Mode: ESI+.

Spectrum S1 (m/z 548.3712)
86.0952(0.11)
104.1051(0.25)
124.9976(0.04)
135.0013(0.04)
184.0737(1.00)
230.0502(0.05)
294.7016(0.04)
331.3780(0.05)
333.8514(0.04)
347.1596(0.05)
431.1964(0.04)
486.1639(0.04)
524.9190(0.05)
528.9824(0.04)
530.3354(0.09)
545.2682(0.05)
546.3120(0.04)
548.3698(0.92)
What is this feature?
Tentatively the lipid LPC 20:2 or its isomer PC O-20:2 (C28H54NO7P, [M+H]+). Observed at 296 s.
Fragment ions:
  548.3698 C28H55NO7P+ precursor
  184.0737 C5H15NO4P+

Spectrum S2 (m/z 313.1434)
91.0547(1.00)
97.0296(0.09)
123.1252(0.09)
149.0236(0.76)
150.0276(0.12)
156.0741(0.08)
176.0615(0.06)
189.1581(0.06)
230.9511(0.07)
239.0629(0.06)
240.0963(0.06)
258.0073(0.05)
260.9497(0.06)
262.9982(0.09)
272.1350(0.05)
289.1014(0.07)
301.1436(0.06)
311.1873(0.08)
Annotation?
[M+H]+ of C19H20O4; a weak lead is Benzyl butyl phthalate, CCCCOC(=O)c1ccccc1C(=O)OCc1ccccc1 or something close to it. A better scan would help confirm this. Observed at 299 s.
Fragment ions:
  149.0236 C8H5O3+
  97.0296 C5H5O2+
  91.0547 C7H7+
Candidates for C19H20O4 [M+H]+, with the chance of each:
  54% Benzyl butyl phthalate, CCCCOC(=O)c1ccccc1C(=O)OCc1ccccc1
  46% something else

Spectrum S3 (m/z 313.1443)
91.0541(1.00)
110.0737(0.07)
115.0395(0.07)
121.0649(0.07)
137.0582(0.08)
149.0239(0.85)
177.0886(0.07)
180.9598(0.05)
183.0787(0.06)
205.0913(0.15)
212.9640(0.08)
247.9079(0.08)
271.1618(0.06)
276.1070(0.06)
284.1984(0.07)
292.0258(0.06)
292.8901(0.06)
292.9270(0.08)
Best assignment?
[M+H]+ of C19H20O4; probably Benzyl butyl phthalate, CCCCOC(=O)c1ccccc1C(=O)OCc1ccccc1 or a near isomer. A better scan would help confirm this. Observed at 302 s.
Fragment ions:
  149.0239 C8H5O3+
  121.0649 C8H9O+
  115.0395 C5H7O3+
  91.0541 C7H7+
Candidates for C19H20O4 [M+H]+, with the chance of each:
  81% Benzyl butyl phthalate, CCCCOC(=O)c1ccccc1C(=O)OCc1ccccc1
  19% something else

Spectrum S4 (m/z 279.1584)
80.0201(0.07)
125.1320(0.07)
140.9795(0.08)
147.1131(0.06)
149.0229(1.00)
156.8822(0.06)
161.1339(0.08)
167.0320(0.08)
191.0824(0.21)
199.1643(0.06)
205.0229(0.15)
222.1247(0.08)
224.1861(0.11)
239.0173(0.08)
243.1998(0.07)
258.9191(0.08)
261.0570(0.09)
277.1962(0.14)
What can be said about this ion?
C16H23O4+; most likely C16H22O4 as [M+H]+. No structure assigned. Likely class: Benzene and substituted derivatives. Observed at 304 s.
Fragment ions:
  149.0229 C8H5O3+
  125.1320 C9H17+
Candidates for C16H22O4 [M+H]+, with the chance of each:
  9% Dibutyl phthalate, CCCCOC(=O)c1ccccc1C(=O)OCCCC
  5% Diisobutyl phthalate, CC(C)COC(=O)c1ccccc1C(=O)OCC(C)C
  4% Octyl hydrogen phthalate, CCCCCCCCOC(=O)c1ccccc1C(=O)O
  82% something else

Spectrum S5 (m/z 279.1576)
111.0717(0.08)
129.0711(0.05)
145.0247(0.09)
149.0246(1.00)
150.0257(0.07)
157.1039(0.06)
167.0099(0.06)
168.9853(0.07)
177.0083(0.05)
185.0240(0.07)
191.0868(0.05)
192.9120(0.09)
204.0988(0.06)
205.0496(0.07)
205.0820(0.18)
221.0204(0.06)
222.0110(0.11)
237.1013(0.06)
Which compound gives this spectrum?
Composition C16H23O4+; not identified further. A better scan would help confirm this. Observed at 306 s.

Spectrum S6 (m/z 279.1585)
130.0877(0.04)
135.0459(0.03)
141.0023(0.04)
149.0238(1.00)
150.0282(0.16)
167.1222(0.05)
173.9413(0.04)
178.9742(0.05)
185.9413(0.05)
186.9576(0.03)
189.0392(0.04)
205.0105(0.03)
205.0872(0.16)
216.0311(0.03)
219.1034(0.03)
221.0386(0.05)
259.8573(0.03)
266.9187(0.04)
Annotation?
[M+H]+ of C16H22O4; a weak lead is Dibutyl phthalate, CCCCOC(=O)c1ccccc1C(=O)OCCCC or something close to it. Likely class: Benzene and substituted derivatives. Observed at 307 s.
Fragment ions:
  205.0872 C12H13O3+ (C4H10O lost)
  149.0238 C8H5O3+
Candidates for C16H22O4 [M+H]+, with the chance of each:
  33% Dibutyl phthalate, CCCCOC(=O)c1ccccc1C(=O)OCCCC
  13% Butyl isobutyl phthalate, CCCCOC(=O)c1ccccc1C(=O)OCC(C)C
  6% Diisobutyl phthalate, CC(C)COC(=O)c1ccccc1C(=O)OCC(C)C
  48% something else

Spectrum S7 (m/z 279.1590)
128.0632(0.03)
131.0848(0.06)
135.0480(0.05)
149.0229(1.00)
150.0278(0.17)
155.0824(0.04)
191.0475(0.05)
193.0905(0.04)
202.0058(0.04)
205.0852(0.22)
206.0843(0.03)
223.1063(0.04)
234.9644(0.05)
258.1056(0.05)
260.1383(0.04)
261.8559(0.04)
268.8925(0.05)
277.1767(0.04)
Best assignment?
C16H23O4+; most likely C16H22O4 as [M+H]+. No structure assigned. A better scan would help confirm this. Observed at 308 s.
Fragment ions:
  205.0852 C12H13O3+ (C4H10O lost)
  149.0229 C8H5O3+
Candidates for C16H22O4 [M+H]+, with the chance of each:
  13% Dibutyl phthalate, CCCCOC(=O)c1ccccc1C(=O)OCCCC
  4% Dibutyl terephthalate, CCCCOC(=O)c1ccc(C(=O)OCCCC)cc1
  3% Octyl hydrogen phthalate, CCCCCCCCOC(=O)c1ccccc1C(=O)O
  80% something else

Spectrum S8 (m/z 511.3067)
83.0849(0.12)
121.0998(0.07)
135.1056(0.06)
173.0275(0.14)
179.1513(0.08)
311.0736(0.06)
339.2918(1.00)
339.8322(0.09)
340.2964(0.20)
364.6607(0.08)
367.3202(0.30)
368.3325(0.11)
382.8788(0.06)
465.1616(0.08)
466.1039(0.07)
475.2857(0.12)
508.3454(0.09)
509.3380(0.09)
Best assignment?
Neutral losses: 2 H2O to 475.2857. Low-mass fragments fit 83.0849 C6H11+. No confident formula. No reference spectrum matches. Observed at 319 s.

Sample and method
Sample origin: Mus musculus
MS platform: maXis
Title: CalTech murine model autism study
Keywords: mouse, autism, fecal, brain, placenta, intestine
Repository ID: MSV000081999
